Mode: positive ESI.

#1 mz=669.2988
strong (>30%): 177.055 [C10H9O3+] 209.081 [C11H13O4+]
medium (5-30%): 70.065 [C4H8N+] 72.081 [C4H10N+] 86.096 [C5H12N+] 145.028 [C9H5O2+] 149.060 [C9H9O2+] 167.070 [C9H11O3+] 178.058 179.070 [C10H11O3+] 181.086 [C10H13O3+] 201.055 [C12H9O3+] 210.087 215.139 [C10H19N2O3+] 265.154 [C14H21N2O3+] 267.170 [C14H23N2O3+] 341.218 [C15H33O8+]
weak (<5%): 120.081 153.091 [C9H13O2+] 191.070 [C11H11O3+] 355.119 [C20H19O6+]
What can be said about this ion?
Ion formula probably C35H45N2O11+. A better scan would help confirm this. tR 3.0 min.

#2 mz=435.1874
strong (>30%): 435.189 [precursor]
medium (5-30%): 70.066 [C4H8N+] 72.081 [C4H10N+] 86.097 [C5H12N+] 116.071 [C5H10NO2+] 120.081 149.060 [C9H9O2+] 177.054 [C10H9O3+] 181.050 [C9H9O4+] 181.086 [C10H13O3+] 209.081 [C11H13O4+]
weak (<5%): 69.070 [C5H9+] 81.070 [C6H9+] 84.045 [C4H6NO+] 84.081 [C5H10N+] 93.033 [C6H5O+] 93.070 [C7H9+] 104.107 [C5H14NO+] 107.049 [C7H7O+] 107.086 [C8H11+] 110.072 119.085 [C9H11+] 121.065 [C8H9O+] 121.101 [C9H13+] 125.060 [C7H9O2+] 153.091 [C9H13O2+] 165.054 [C9H9O3+] 167.070 [C9H11O3+]
Which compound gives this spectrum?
Likely formula C23H28N2O5 ([M+Na]+, ion C23H28N2NaO5+). Likely class: Cinnamic acids and derivatives. Another ion of the same compound would help confirm this. tR 3.0 min.

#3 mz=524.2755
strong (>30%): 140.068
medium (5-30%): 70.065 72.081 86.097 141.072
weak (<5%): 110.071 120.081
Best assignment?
Ion formula probably C29H38N3O6+. Another ion of the same compound would help confirm this. Much of the strong signal is not assigned to this ion. tR 3.0 min.

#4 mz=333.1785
strong (>30%): 149.060 [C9H9O2+] 236.126 [C11H19NNaO3+] 333.178 [precursor]
medium (5-30%): 70.065 [C4H8N+] 86.097 [C5H12N+] 107.049 [C7H7O+] 133.065 [C9H9O+] 137.059 [C8H9O2+] 144.081 [C10H10N+] 150.063 159.092 [C10H11N2+] 218.115 [C11H17NNaO2+] 237.129 241.097 255.113 279.101 283.108 297.112 301.117 315.122
weak (<5%): 72.081 [C4H10N+] 91.054 [C7H7+] 130.065 [C9H8N+] 167.070 [C9H11O3+] 226.073 229.097 284.110 315.168 [C16H24N2NaO3+]
Which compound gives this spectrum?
Likely formula C16H26N2O4 ([M+Na]+, ion C16H26N2NaO4+). tR 3.0 min.

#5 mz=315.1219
strong (>30%): 107.049 [C7H7O+] 133.065 [C9H9O+] 149.060 [C9H9O2+]
medium (5-30%): 105.033 [C7H5O+] 123.044 [C7H7O2+] 134.068 145.065 [C10H9O+] 150.063 161.060 [C10H9O2+] 165.055 [C9H9O3+] 279.101 [C18H15O3+] 297.111 [C18H17O4+] 315.122 [precursor]
weak (<5%): 121.065 [C8H9O+] 261.091 [C18H13O2+] 280.104 298.115
Identity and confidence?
[M+H]+ of C18H18O5; a weak lead is 6-Hydroxyenterolactone, O=C1OCC(Cc2cccc(O)c2)C1Cc1cc(O)ccc1O or something close to it. Likely class: Furanoid lignans. tR 3.0 min.
Chance of each structure for C18H18O5 [M+H]+: 26% 5-Hydroxyenterolactone, O=C1OCC(Cc2cccc(O)c2)C1Cc1cc(O)cc(O)c1; 10% 4'-Hydroxyenterolactone, O=C1OCC(Cc2ccc(O)c(O)c2)C1Cc1cccc(O)c1; 8% 4-Hydroxyenterolactone, O=C1OCC(Cc2cccc(O)c2)C1Cc1ccc(O)c(O)c1; 4% 6'-Hydroxyenterolactone, O=C1OCC(Cc2cc(O)ccc2O)C1Cc1cccc(O)c1; 4% 6-Hydroxyenterolactone, O=C1OCC(Cc2cccc(O)c2)C1Cc1cc(O)ccc1O; 48% something else

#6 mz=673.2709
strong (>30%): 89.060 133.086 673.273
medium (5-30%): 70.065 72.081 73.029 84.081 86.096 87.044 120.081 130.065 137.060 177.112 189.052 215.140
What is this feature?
Fragments with one fitting formula: 133.086 C6H13O3+, 130.065 C9H8N+, 89.060 C4H9O2+, 87.044 C4H7O2+, 86.096 C5H12N+, 84.081 C5H10N+, 73.029 C3H5O2+, 72.081 C4H10N+, 70.065 C4H8N+. Often a marker: 133.086 (polyethylene glycol unit), 89.060 (polyethylene glycol unit), 86.096 (leucine or isoleucine immonium); isomers are possible. tR 3.0 min.

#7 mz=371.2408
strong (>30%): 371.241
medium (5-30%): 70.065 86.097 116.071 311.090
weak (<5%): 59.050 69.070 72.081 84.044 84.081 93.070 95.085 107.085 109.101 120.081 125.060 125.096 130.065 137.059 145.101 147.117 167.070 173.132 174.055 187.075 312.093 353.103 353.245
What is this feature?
Fragments with one fitting formula: 173.132 C13H17+, 147.117 C11H15+, 145.101 C11H13+, 130.065 C9H8N+, 125.060 C7H9O2+, 116.071 C5H10NO2+, 109.101 C8H13+, 107.085 C8H11+, 95.085 C7H11+, 93.070 C7H9+, 86.097 C5H12N+, 84.081 C5H10N+, 84.044 C4H6NO+, 72.081 C4H10N+, 70.065 C4H8N+, 69.070 C5H9+, 59.050 C3H7O+. Often a marker: 86.097 (leucine or isoleucine immonium), 84.044 (glutamate or glutamine fragment), 70.065 (proline immonium); isomers are possible. tR 3.0 min.

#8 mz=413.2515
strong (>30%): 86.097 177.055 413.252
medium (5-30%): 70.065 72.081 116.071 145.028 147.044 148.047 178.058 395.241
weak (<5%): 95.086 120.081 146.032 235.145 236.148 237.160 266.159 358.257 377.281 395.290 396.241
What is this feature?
Neutral losses: H2O to 395.241. Fragments with one fitting formula: 116.071 C5H10NO2+, 86.097 C5H12N+, 72.081 C4H10N+, 70.065 C4H8N+. Often a marker: 86.097 (leucine or isoleucine immonium), 70.065 (proline immonium); isomers are possible. tR 3.0 min.

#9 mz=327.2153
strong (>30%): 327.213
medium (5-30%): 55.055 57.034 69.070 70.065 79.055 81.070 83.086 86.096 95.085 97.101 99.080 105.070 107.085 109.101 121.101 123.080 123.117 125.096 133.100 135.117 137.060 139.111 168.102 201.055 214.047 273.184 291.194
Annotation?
Neutral losses: 2 H2O to 291.194, 3 H2O to 273.184. Fragments with one fitting formula: 135.117 C10H15+, 133.100 C10H13+, 123.117 C9H15+, 121.101 C9H13+, 109.101 C8H13+, 107.085 C8H11+, 105.070 C8H9+, 97.101 C7H13+, 95.085 C7H11+, 86.096 C5H12N+, 83.086 C6H11+, 81.070 C6H9+, 79.055 C6H7+, 70.065 C4H8N+, 69.070 C5H9+, 57.034 C3H5O+, 55.055 C4H7+. Often a marker: 86.096 (leucine or isoleucine immonium), 70.065 (proline immonium); isomers are possible. tR 3.0 min.

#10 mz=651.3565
strong (>30%): 86.097 [C5H12N+] 116.071 [C5H10NO2+] 250.144 [C14H20NO3+] 264.123 [C14H18NO4+] 267.170 [C14H23N2O3+] 341.147
medium (5-30%): 70.065 [C4H8N+] 72.081 [C4H10N+] 107.049 [C7H7O+] 120.081 137.059 [C8H9O2+] 167.070 [C9H11O3+] 186.091 [C12H12NO+] 217.072 229.155 [C11H21N2O3+] 231.065 [C13H11O4+] 246.112 [C14H16NO3+] 263.139 [C14H19N2O3+] 265.126 282.134 [C14H20NO5+] 311.174 [C19H23N2O2+] 333.062 341.188 [C20H25N2O3+] 359.197 [C20H27N2O4+] 369.181 [C21H25N2O4+] 377.208 [C20H29N2O5+] 405.202 [C21H29N2O6+] 518.284
Best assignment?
Likely formula C32H50N4O10 ([M+H]+, ion C32H51N4O10+). A better scan would help confirm this. tR 3.1 min.

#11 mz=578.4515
strong (>30%): 448.342 [C27H46NO4+] 578.453 [precursor]
medium (5-30%): 70.065 [C4H8N+] 72.081 [C4H10N+] 86.097 [C5H12N+] 89.060 100.076 [C5H10NO+] 120.081 177.055 [C10H9O3+] 213.123 [C10H17N2O3+] 430.332 [C27H44NO3+] 449.347
weak (<5%): 84.081 [C5H10N+] 87.044 [C4H7O2+] 114.092 [C6H12NO+] 116.070 [C5H10NO2+] 133.086 149.060 [C9H9O2+] 171.149 [C9H19N2O+] 188.176 [C9H22N3O+] 263.140 [C14H19N2O3+] 297.144 [C14H21N2O5+] 412.322 431.335 542.430 [C33H56N3O3+] 560.444 [C33H58N3O4+]
What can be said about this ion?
Likely formula C33H59N3O5 ([M+H]+, ion C33H60N3O5+). Likely class: Steroids and steroid derivatives. A better scan would help confirm this. tR 3.1 min.
Chance of each structure for C33H59N3O5 [M+H]+: 43% CC(=O)NCCCCNCCCNC(=O)CCC(C)C1CCC2C3C(O)C(O)C4CC(O)CCC4(C)C3CCC12C; 4% N-acetyl-spermidine-CA, CC(=O)NCCCCNCCCNC(=O)CCC(C)C1CCC2C3C(O)CC4CC(O)CCC4(C)C3CC(O)C12C; 53% something else

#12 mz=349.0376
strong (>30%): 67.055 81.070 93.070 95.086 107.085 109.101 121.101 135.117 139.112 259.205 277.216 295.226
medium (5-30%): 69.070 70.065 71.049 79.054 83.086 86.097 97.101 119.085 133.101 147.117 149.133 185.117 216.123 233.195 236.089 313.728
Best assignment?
Fragments with one fitting formula: 147.117 C11H15+, 135.117 C10H15+, 133.101 C10H13+, 121.101 C9H13+, 119.085 C9H11+, 109.101 C8H13+, 107.085 C8H11+, 97.101 C7H13+, 95.086 C7H11+, 93.070 C7H9+, 86.097 C5H12N+, 83.086 C6H11+, 81.070 C6H9+, 79.054 C6H7+, 71.049 C4H7O+, 70.065 C4H8N+, 69.070 C5H9+, 67.055 C5H7+. Often a marker: 86.097 (leucine or isoleucine immonium), 70.065 (proline immonium); isomers are possible. tR 3.1 min.

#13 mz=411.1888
strong (>30%): 147.044 [C9H7O2+ coumaroyl acylium] 177.055 [C10H9O3+ feruloyl acylium]
medium (5-30%): 72.081 [C4H10N+] 145.028 [C9H5O2+] 178.058 218.118 [C13H16NO2+] 235.144 [C13H19N2O2+] 265.154 [C14H21N2O3+]
weak (<5%): 70.065 [C4H8N+] 89.107 [C4H13N2+] 148.047 236.148 248.128 [C14H18NO3+]
Best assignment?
Likely COc1cc(C=CC(=O)NCCCCNC(=O)C=Cc2ccc(O)cc2)ccc1O (C23H26N2O5, [M+H]+). Likely class: Cinnamic acids and derivatives. tR 3.1 min.
Chance of each structure for C23H26N2O5 [M+H]+: 72% COc1cc(C=CC(=O)NCCCCNC(=O)C=Cc2ccc(O)cc2)ccc1O; 4% Coumaroyl feruloylputrescine, COc1cc(C=CC(=O)N(CCCCN)C(=O)C=Cc2ccc(O)cc2)ccc1O; 24% something else

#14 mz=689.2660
strong (>30%): 70.065 [C4H8N+] 86.096 [C5H12N+] 120.081 689.271 [precursor]
medium (5-30%): 55.055 [C4H7+] 71.069 72.081 [C4H10N+] 84.044 [C4H6NO+] 84.081 [C5H10N+] 87.100 110.071 116.070 [C5H10NO2+] 130.065 [C9H8N+] 136.075 [C8H10NO+] 159.091 [C10H11N2+] 159.113 [C7H15N2O2+] 162.054 177.055 [C10H9O3+] 187.107 [C8H15N2O3+] 201.125 [C12H18NaO+] 229.155 280.310 331.079 333.062 339.144 [C17H23O7+] 461.170 463.181 475.179
Identity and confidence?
Ion formula probably C35H42N2NaO11+. Another ion of the same compound would help confirm this. tR 3.1 min.

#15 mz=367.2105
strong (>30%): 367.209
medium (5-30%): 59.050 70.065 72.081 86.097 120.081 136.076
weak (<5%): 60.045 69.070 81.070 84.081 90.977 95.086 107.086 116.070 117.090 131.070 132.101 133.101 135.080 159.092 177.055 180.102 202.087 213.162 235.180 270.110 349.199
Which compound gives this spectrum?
Neutral losses: H2O to 349.199. Fragments with one fitting formula: 159.092 C10H11N2+, 136.076 C8H10NO+, 133.101 C10H13+, 107.086 C8H11+, 95.086 C7H11+, 86.097 C5H12N+, 84.081 C5H10N+, 81.070 C6H9+, 72.081 C4H10N+, 70.065 C4H8N+, 69.070 C5H9+, 60.045 C2H6NO+, 59.050 C3H7O+. Often a marker: 136.076 (tyrosine immonium), 86.097 (leucine or isoleucine immonium), 70.065 (proline immonium); isomers are possible. tR 3.1 min.

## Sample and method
Species: Mus musculus
Instrument: Q Exactive
Study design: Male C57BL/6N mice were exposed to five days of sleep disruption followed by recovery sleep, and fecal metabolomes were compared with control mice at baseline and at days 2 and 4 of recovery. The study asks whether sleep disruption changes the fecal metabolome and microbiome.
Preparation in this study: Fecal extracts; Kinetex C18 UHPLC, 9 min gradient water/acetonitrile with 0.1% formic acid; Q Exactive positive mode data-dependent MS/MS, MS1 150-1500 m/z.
Material: feces
Strain: C57BL/6N
Method: C18 UHPLC, Q Exactive, positive mode
Title: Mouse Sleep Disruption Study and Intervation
